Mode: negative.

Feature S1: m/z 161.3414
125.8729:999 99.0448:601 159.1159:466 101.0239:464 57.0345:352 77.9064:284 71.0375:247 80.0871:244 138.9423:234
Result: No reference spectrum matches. No formula scored well. tR 10.3 min. CE 35.

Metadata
MS platform: Thermo Orbitrap Exploris 480
Study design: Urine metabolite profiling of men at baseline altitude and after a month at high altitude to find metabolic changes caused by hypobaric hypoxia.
Run type: pooled QC
Run details: chromatography: Reversed phase; ACQUITY UPLC HSS C18 (100 x 2.1mm,1.8um); material: Urine; sample source: Solvent Mixture
Dataset: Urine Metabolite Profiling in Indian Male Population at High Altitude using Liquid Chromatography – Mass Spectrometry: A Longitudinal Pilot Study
